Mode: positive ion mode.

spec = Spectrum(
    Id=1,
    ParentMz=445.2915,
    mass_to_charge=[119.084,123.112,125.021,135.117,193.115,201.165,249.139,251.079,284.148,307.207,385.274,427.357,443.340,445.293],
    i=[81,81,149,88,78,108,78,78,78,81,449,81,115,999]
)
Low-mass fragments fit 135.117 C10H15+. No confident formula. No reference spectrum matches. Observed at 6.8 min.

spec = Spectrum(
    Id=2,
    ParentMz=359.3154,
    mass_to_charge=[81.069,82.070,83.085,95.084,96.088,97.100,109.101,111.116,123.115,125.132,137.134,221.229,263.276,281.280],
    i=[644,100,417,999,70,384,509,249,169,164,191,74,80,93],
    label=["C6H9+","","C6H11+","","","C7H13+","C8H13+","C8H15+","C9H15+","C9H17+","","","",""]
)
The ion is C21H43O4+. This scan alone may not settle the call. Observed at 6.8 min.

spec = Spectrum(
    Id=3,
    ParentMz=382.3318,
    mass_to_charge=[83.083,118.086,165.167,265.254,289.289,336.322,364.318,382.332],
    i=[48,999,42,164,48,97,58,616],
    label=["","C5H12NO2+","","","C21H37+ (C2H7NO3 lost)","C22H42NO+ (CH2O2 lost)","C23H42NO2+ (H2O lost)","C23H44NO3+ (precursor)"]
)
Tentatively the lipid FA 18:1 amide of norvaline (C23H43NO3, [M+H]+). Observed at 6.8 min.

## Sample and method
Species: Homo sapiens
Instrument: maXis
This injection: method: reverse phase C18, ESI positive, maXis II; material: feces; extract: methanol-water (1:1); clinical group: healthy
Project: twin study
Accession: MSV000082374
